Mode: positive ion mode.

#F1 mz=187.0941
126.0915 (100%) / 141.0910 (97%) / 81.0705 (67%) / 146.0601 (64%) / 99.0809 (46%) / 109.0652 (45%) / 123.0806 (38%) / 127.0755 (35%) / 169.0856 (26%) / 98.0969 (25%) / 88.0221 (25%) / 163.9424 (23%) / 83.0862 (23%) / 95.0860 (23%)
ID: Formula: undetermined. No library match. tR 0.9 min.

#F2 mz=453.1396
139.0390 (100%) "C7H7O3+" / 123.0443 (48%) "C7H7O2+" / 291.0864 (32%) "C15H15O6+" / 165.0546 (22%) "C9H9O3+" / 147.0459 (12%) / 140.0424 (10%) / 292.0893 (7%) / 207.0650 (5%) "C11H11O4+"
ID: [M+H]+ of C21H24O11; a weak lead is Catechin 7-O-glucopyranoside, OCC1OC(Oc2cc(O)c3c(c2)OC(c2ccc(O)c(O)c2)C(O)C3)C(O)C(O)C1O or something close to it. Likely class: Flavonoids. tR 1.0 min.
Candidates for C21H24O11 [M+H]+, with the chance of each: 50% Catechin 7-O-glucopyranoside, OCC1OC(Oc2cc(O)c3c(c2)OC(c2ccc(O)c(O)c2)C(O)C3)C(O)C(O)C1O; 17% Catechin-5-O-glucoside, OCC1OC(Oc2cc(O)cc3c2CC(O)C(c2ccc(O)c(O)c2)O3)C(O)C(O)C1O; 7% Catechin 4'-O-glucopyranoside, OCC1OC(Oc2ccc(C3Oc4cc(O)cc(O)c4CC3O)cc2O)C(O)C(O)C1O; 5% Catechin 3'-glucoside, OCC1OC(Oc2cc(C3Oc4cc(O)cc(O)c4CC3O)ccc2O)C(O)C(O)C1O; 21% something else

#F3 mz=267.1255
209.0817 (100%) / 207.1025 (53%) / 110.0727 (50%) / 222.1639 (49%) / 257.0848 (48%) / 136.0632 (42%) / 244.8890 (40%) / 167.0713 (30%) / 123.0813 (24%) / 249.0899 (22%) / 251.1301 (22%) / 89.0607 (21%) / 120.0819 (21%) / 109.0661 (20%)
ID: Low-mass fragments fit 167.0713 C9H11O3+, 123.0813 C8H11O+, 120.0819 C8H10N+, 89.0607 C4H9O2+. Formula: undetermined. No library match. tR 0.9 min.

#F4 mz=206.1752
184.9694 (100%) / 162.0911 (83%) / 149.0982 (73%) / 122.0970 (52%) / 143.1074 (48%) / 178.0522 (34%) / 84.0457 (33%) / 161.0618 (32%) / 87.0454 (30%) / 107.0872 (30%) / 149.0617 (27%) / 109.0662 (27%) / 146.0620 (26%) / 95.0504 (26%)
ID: Best ion formula, uncertain: C10H24NO3+. Some main peaks are unassigned, so the spectrum may be mixed. tR 0.9 min.

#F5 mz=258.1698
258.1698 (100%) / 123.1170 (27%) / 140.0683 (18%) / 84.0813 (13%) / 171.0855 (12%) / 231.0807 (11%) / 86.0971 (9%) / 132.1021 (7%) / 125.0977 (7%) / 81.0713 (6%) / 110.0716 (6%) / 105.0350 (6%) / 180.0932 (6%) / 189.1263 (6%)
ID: Best ion formula, uncertain: C13H24NO4+. tR 1.0 min.

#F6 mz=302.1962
102.0918 (100%) "C5H12NO+" / 302.1960 (74%) "C15H28NO5+ precursor" / 123.1170 (26%) "C9H15+" / 103.0950 (6%) / 151.0389 (6%) "C8H7O3+" / 81.0704 (6%) "C6H9+" / 128.1071 (4%) "C7H14NO+"
ID: [M+H]+ of C15H27NO5, probably CC1(C)CC(OC(=O)CCC(=O)O)CC(C)(C)N1CCO. tR 0.9 min.
Candidates for C15H27NO5 [M+H]+, with the chance of each: 71% CC1(C)CC(OC(=O)CCC(=O)O)CC(C)(C)N1CCO; 29% something else

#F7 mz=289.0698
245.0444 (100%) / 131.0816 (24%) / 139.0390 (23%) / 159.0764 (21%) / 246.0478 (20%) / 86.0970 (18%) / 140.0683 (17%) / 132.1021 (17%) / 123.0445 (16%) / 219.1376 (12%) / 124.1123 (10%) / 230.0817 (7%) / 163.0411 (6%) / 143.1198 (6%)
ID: Low-mass fragments fit 159.0764 C6H11N2O3+, 131.0816 C5H11N2O2+, 123.0445 C7H7O2+, 86.0970 C5H12N+. Formula: undetermined. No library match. tR 0.9 min.

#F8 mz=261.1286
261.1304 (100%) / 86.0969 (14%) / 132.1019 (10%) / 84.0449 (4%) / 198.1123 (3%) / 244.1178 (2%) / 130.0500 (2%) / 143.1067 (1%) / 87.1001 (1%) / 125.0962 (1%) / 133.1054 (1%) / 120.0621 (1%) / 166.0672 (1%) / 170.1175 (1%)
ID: Low-mass fragments fit 130.0500 C5H8NO3+, 86.0969 C5H12N+, 84.0449 C4H6NO+. Formula: undetermined. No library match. tR 1.0 min.

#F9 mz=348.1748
189.0870 (100%) "C7H13N2O4+" / 151.0753 (99%) "C9H11O2+" / 217.0816 (71%) "C8H13N2O5+" / 144.0656 (55%) "C6H10NO3+" / 86.0978 (51%) / 159.0916 (49%) "C10H11N2+" / 132.1021 (48%) "C6H14NO2+" / 171.0766 (33%) "C7H11N2O3+" / 126.0567 (27%) / 170.0626 (22%) / 154.0516 (20%) / 221.0956 (16%) / 130.0669 (16%) / 85.0296 (14%)
ID: Best ion formula, uncertain: C14H26N3O7+. This scan alone may not settle the call. tR 1.0 min.

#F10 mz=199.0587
140.0469 (100%) "C7H8O3+•" / 95.0496 (42%) "C6H7O+" / 123.0443 (27%) "C7H7O2+ (C2H4O3 lost)" / 155.0704 (25%) "C8H11O3+ (CO2 lost)" / 164.0702 (13%) / 141.0910 (11%) / 139.0756 (10%) / 99.0446 (10%) "C5H7O2+" / 135.0805 (9%) / 181.0883 (8%) / 141.0524 (8%) / 128.9509 (8%) / 153.0910 (8%) / 181.0496 (7%) "C9H9O4+ (H2O lost)"
ID: [M+H]+ of C9H10O5; a weak lead is Syringic acid, COc1cc(C(=O)O)cc(OC)c1O or something close to it. Likely class: Benzene and substituted derivatives. tR 1.0 min.
Candidates for C9H10O5 [M+H]+, with the chance of each: 33% Syringic acid, COc1cc(C(=O)O)cc(OC)c1O; 16% 3-Hydroxy-4,5-dimethoxybenzoic acid, COc1cc(C(=O)O)cc(O)c1OC; 51% something else

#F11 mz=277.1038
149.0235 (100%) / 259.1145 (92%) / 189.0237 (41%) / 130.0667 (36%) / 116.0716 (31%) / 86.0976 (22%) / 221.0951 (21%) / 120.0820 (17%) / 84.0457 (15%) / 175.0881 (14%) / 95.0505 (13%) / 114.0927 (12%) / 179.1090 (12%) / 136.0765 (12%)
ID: Low-mass fragments fit 116.0716 C5H10NO2+. Formula: undetermined. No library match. tR 1.0 min.

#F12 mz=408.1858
167.0703 (100%) "C9H11O3+" / 211.0964 (17%) "C11H15O4+" / 168.0761 (12%) / 229.1075 (10%) "C11H17O5+" / 193.0890 (5%)
ID: [M+NH4]+ of C17H26O10; a weak lead is COc1cc(CC(O)CO)cc(OC)c1OC1OC(CO)C(O)C(O)C1O or something close to it. tR 0.9 min.
Candidates for C17H26O10 [M+NH4]+, with the chance of each: 53% COc1cc(CC(O)CO)cc(OC)c1OC1OC(CO)C(O)C(O)C1O; 10% Todatriol glucoside, COc1cc(CC(O)COC2OC(CO)C(O)C(O)C2O)cc(O)c1OC; 6% COc1cc(CC(O)COC2OC(CO)C(O)C(O)C2O)cc(OC)c1O; 31% something else

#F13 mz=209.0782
105.0339 (100%) "C7H5O+" / 167.0702 (25%) "C9H11O3+ (H3NaO lost)" / 209.0780 (16%) "C9H14NaO4+ precursor" / 88.0398 (14%) / 149.0597 (8%) "C9H9O2+ (H5NaO2 lost)" / 106.0370 (5%) / 95.0497 (5%) "C6H7O+" / 191.0822 (4%)
ID: Ion C9H14NaO4+, likely [M+Na]+ of C9H14O4; structure open. tR 0.8 min.

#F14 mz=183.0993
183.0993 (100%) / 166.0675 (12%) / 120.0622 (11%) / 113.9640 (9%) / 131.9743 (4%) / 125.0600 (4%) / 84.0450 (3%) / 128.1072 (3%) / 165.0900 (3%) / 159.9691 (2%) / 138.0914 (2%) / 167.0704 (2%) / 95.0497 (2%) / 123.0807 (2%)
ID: The ion is C6H11N6O+. tR 1.0 min.

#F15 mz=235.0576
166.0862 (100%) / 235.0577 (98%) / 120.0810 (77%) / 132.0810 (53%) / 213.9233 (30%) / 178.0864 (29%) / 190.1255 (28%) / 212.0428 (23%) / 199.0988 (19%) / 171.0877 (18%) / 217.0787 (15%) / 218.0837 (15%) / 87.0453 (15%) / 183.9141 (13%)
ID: Low-mass fragments fit 171.0877 C6H11N4O2+. Formula: undetermined. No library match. tR 1.0 min.

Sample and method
Listed for the study as a whole: Homo sapiens, environmental samples
Instrument: Orbitrap (Q-Exactive)
Study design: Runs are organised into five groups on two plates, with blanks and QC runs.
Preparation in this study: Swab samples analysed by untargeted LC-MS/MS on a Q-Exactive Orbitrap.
Sample metadata: material: swab
Accession: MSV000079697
